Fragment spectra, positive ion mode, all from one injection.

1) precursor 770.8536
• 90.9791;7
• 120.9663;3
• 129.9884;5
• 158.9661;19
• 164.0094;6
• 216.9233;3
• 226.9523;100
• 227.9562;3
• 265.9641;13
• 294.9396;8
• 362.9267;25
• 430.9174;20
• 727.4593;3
Likely salt cluster ion: C11H7O18F6Na10+. This scan alone may not settle the call. Confidence 0.88. tR 666 s.

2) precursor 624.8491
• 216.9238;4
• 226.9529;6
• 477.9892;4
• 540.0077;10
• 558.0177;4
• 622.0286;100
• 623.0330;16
Likely inorganic or metal-containing ion. This scan alone may not settle the call. Confidence 0.78. tR 676 s.

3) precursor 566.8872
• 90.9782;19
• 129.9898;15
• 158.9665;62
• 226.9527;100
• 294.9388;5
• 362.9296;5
Likely inorganic or metal-containing ion. Confidence 0.80. tR 633 s.

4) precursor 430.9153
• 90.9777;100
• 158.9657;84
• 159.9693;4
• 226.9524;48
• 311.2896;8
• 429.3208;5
Likely salt cluster ion: C6H6O12Na7+. Confidence 0.84. tR 655 s.

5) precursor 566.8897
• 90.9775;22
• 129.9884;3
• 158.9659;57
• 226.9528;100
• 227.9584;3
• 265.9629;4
Likely inorganic or metal-containing ion. Confidence 0.80. tR 647 s.

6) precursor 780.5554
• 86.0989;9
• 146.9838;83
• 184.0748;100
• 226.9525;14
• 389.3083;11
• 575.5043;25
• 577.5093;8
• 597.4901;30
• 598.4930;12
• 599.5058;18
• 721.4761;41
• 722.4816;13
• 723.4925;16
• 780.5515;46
Fragment formulas: 599.5058 C37H68NaO4+, 575.5043 C35H68NaO4+, 146.9838 C2H5NaO4P+. Ion formula probably C42H80NNaO8P+. Likely class: Glycerophospholipids. Confidence 0.62. tR 616 s.

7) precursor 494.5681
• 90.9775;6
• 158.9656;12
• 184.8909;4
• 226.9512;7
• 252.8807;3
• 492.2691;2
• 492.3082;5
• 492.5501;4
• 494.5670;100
Likely inorganic or metal-containing ion. Confidence 0.80. tR 619 s.

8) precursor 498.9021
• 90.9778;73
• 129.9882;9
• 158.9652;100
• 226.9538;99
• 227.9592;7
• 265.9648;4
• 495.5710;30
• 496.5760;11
Likely salt cluster ion: C7H3O10F6Na6+. Confidence 0.96. tR 646 s.

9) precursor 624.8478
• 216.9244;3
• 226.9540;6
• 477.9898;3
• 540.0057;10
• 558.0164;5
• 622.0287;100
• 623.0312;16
Likely inorganic or metal-containing ion. This scan alone may not settle the call. Confidence 0.78. tR 667 s.

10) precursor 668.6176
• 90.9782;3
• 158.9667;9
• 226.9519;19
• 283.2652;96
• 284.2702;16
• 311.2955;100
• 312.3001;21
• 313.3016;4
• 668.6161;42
Ion formula probably C41H82NO5+. This scan alone may not settle the call. tR 620 s.

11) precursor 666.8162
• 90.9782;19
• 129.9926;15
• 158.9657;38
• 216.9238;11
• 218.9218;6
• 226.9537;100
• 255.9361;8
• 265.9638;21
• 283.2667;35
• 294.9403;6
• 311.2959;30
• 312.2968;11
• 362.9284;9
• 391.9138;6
Likely inorganic or metal-containing ion. Confidence 0.80. tR 674 s.

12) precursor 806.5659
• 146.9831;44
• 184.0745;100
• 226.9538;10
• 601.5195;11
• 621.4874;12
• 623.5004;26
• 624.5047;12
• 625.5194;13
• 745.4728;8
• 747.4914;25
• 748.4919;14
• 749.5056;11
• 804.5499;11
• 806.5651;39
Ion formula probably C44H82NNaO8P+. Likely class: Glycerophospholipids. This scan alone may not settle the call. Confidence 0.72. tR 595 s.

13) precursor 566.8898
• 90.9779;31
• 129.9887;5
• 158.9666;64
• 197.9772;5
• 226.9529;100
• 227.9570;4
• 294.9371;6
Likely inorganic or metal-containing ion. Confidence 0.80. tR 635 s.

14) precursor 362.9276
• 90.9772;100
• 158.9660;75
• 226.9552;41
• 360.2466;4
Likely inorganic or metal-containing ion. Confidence 0.80. tR 677 s.

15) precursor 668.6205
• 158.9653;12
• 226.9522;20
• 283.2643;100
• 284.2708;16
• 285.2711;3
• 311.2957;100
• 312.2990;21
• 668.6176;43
Composition C41H82NO5+; not identified further. tR 618 s.

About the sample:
Species: Mus musculus
Acquired on: impact
Preparation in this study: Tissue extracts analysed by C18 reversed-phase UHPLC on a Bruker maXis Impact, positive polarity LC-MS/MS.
Material: cervix
Method: C18 RP-UHPLC positive maXis Impact
Treatment: Trichomonas colonization
Repository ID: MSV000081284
